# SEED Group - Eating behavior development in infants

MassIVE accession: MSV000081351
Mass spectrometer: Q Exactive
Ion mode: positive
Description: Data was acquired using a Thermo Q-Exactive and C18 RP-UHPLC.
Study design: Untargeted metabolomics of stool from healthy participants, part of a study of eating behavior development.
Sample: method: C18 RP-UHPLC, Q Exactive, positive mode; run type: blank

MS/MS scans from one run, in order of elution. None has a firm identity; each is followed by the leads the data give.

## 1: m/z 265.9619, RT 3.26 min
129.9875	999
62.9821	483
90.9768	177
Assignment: Likely inorganic or metal-containing ion.

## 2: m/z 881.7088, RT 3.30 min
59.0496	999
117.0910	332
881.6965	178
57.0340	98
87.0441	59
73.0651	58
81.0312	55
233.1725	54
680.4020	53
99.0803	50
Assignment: By mass alone: 117.0910 C6H13O2+, 87.0441 C4H7O2+, 73.0651 C4H9O+, 59.0496 C3H7O+, 57.0340 C3H5O+.

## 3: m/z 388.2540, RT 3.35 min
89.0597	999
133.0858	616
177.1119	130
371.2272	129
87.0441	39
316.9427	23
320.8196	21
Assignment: [M+NH4]+ of C16H34O9, probably Octaethylene glycol, OCCOCCOCCOCCOCCOCCOCCOCCO. Class: Organooxygen compounds.
Peak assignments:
89.0597 C4H9O2+ (*CCOCCO)
133.0858 C6H13O3+ (*CCOCCOCCO)
177.1119 C8H17O4+ (*CCOCCOCCOCCO)
371.2272 C16H35O9+
Ranked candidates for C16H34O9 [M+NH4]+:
0.90 Octaethylene glycol, OCCOCCOCCOCCOCCOCCOCCOCCO
0.10 not listed

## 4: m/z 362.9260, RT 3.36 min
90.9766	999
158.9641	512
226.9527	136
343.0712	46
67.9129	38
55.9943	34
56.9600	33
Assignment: Likely salt cluster ion: C5H5O10Na6+.

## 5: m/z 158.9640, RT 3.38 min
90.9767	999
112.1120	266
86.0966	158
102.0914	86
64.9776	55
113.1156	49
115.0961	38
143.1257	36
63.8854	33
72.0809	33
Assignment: No confident match or formula.

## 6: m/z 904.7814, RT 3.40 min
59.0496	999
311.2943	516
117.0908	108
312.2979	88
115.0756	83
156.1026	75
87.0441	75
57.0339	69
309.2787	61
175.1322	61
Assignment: By mass alone: 156.1026 C8H14NO2+, 115.0756 C6H11O2+, 87.0441 C4H7O2+, 59.0496 C3H7O+, 57.0339 C3H5O+.

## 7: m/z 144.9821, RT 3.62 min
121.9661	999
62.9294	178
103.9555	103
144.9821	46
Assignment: Likely inorganic or metal-containing ion.

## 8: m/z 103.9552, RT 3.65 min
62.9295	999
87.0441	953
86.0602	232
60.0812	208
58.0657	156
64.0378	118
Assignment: Not annotated.
